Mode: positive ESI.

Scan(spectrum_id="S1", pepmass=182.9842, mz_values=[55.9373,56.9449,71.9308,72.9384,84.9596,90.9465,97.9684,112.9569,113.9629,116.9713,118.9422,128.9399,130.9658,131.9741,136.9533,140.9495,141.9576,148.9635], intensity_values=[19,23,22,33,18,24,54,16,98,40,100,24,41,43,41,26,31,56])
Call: Likely inorganic or metal-containing ion. (p = 0.80). Eluted at 13.3 min.

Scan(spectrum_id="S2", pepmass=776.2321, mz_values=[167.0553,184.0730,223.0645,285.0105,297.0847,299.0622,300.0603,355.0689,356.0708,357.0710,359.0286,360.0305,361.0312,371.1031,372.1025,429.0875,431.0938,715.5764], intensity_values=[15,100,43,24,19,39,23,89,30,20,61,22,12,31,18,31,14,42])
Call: Likely siloxane background ion. (p = 0.95). Eluted at 10.5 min.

Scan(spectrum_id="S3", pepmass=715.5854, mz_values=[265.2556,409.3293,410.3383,411.3459,412.3493,431.3168,433.3279,605.5499,606.5631,627.5403,628.5407,713.4608,715.5846], intensity_values=[4,8,5,8,4,4,6,10,5,5,4,3,100], annotation=["","C23H46NaO4+","","","","","C25H46NaO4+","","","","","","precursor"])
Call: Ion C43H80NaO6+, likely [M+Na]+ of C43H80O6; structure open. Likely class: Glycerolipids. (p = 0.98). Eluted at 11.0 min.

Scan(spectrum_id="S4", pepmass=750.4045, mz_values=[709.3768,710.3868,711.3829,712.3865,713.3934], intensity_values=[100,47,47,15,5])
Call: Ranked ion formulas (unconfirmed): C37H61NNaO13+, score 0.34. Eluted at 12.9 min.

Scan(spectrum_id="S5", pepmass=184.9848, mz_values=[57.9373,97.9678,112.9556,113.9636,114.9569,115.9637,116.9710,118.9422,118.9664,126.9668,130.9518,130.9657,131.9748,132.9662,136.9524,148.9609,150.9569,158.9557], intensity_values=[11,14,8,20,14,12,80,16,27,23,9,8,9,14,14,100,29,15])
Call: Likely inorganic or metal-containing ion. (p = 0.80). Eluted at 13.2 min.

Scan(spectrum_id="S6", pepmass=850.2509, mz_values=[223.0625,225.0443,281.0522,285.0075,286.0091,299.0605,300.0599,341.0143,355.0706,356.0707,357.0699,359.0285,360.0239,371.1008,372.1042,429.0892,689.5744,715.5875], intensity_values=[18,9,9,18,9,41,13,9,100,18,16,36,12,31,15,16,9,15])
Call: Likely siloxane background ion. (p = 0.95). Eluted at 10.9 min.

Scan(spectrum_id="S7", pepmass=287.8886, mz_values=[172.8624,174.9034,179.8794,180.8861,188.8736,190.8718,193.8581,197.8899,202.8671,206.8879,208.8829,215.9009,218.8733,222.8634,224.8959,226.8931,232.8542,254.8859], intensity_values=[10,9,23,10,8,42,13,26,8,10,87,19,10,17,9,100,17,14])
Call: Likely inorganic or metal-containing ion. (p = 0.80). Eluted at 13.3 min.

Scan(spectrum_id="S8", pepmass=702.5456, mz_values=[184.0723,185.0770,339.2918,340.2959,364.2578], intensity_values=[100,7,20,12,5], annotation=["C9H12O4+•","","C24H37N+•","",""])
Call: Ion formula probably C39H77NO7P+. Likely class: Glycerophospholipids. (p = 0.79). Eluted at 9.6 min.

Scan(spectrum_id="S9", pepmass=537.5350, mz_values=[281.2951,282.2791,283.2809,299.3047,300.3076,537.5287], intensity_values=[14,100,22,20,5,5], annotation=["C18H37N2+","C18H36NO+","","C18H39N2O+","",""])
Call: [M+H]+ of C34H68N2O2; a weak lead is N-[2-(hexadecanoylamino)ethyl]hexadecanamide, CCCCCCCCCCCCCCCC(=O)NCCNC(=O)CCCCCCCCCCCCCCC or something close to it. Likely class: Fatty Acyls. (p = 0.68). Eluted at 11.9 min.
Ranked candidates for C34H68N2O2 [M+H]+: N-[2-(hexadecanoylamino)ethyl]hexadecanamide, CCCCCCCCCCCCCCCC(=O)NCCNC(=O)CCCCCCCCCCCCCCC, p=0.68; something else, p=0.32

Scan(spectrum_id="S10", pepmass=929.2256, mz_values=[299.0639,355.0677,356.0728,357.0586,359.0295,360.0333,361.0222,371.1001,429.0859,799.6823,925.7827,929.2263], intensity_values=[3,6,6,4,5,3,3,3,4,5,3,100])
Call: Likely siloxane background ion. A better scan would help confirm this. (p = 0.93). Eluted at 11.4 min.

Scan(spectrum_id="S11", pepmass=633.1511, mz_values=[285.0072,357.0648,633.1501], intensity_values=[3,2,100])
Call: Likely siloxane background ion. A better scan would help confirm this. (p = 0.93). Eluted at 9.5 min.

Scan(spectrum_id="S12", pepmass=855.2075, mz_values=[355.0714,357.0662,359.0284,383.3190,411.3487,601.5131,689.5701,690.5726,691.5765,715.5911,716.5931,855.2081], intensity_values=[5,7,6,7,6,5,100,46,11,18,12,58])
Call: Likely siloxane background ion. A better scan would help confirm this. (p = 0.93). Eluted at 10.9 min.

Scan(spectrum_id="S13", pepmass=247.1660, mz_values=[107.0607,124.0862,125.0885,148.0865,165.1141], intensity_values=[6,100,6,30,11], annotation=["C6H7N2+","C6H10N3+","","C8H10N3+ (C4H9N3 lost)","C8H13N4+ (C4H6N2 lost)"])
Call: Ion formula probably C12H19N6+. (p = 0.74). Eluted at 13.2 min.

Scan(spectrum_id="S14", pepmass=537.5350, mz_values=[281.2952,282.2791,283.2819,299.3045,300.3072], intensity_values=[15,100,22,25,5], annotation=["C18H37N2+","C18H36NO+","","C18H39N2O+",""])
Call: [M+H]+ of C34H68N2O2; a weak lead is N-[2-(hexadecanoylamino)ethyl]hexadecanamide, CCCCCCCCCCCCCCCC(=O)NCCNC(=O)CCCCCCCCCCCCCCC or something close to it. Likely class: Fatty Acyls. (p = 0.68). Eluted at 11.9 min.
Ranked candidates for C34H68N2O2 [M+H]+: N-[2-(hexadecanoylamino)ethyl]hexadecanamide, CCCCCCCCCCCCCCCC(=O)NCCNC(=O)CCCCCCCCCCCCCCC, p=0.68; something else, p=0.32

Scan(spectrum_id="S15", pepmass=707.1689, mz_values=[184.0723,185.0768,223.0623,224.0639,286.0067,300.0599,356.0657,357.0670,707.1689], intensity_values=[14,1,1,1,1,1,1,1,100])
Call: Likely siloxane background ion. A better scan would help confirm this. (p = 0.93). Eluted at 10.0 min.

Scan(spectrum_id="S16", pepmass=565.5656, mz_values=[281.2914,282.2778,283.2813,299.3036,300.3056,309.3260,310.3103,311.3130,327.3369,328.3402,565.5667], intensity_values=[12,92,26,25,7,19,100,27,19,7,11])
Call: [M+H]+ of C36H72N2O2; a weak lead is N-[2-(hexadecanoylamino)ethyl]octadecanamide, CCCCCCCCCCCCCCCCCC(=O)NCCNC(=O)CCCCCCCCCCCCCCC or something close to it. Eluted at 10.1 min.

Scan(spectrum_id="S17", pepmass=565.5664, mz_values=[281.2966,282.2781,283.2833,299.3058,309.3258,310.3112,311.3142,327.3358,328.3381,565.5647], intensity_values=[16,100,22,24,16,100,23,21,5,8], annotation=["","C18H36NO+","","C18H39N2O+","C20H41N2+","C20H40NO+","","C20H43N2O+","","precursor"])
Call: [M+H]+ of C36H72N2O2; a weak lead is N-[2-(hexadecanoylamino)ethyl]octadecanamide, CCCCCCCCCCCCCCCCCC(=O)NCCNC(=O)CCCCCCCCCCCCCCC or something close to it. Likely class: Fatty Acyls. (p = 0.52). Eluted at 10.1 min.
Ranked candidates for C36H72N2O2 [M+H]+: N-[2-(hexadecanoylamino)ethyl]octadecanamide, CCCCCCCCCCCCCCCCCC(=O)NCCNC(=O)CCCCCCCCCCCCCCC, p=0.43; something else, p=0.57

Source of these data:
Acquired on: maXis
Run type: blank
Method: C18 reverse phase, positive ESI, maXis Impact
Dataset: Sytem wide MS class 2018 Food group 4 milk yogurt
Tags: yogurt, milk, food, GFOP
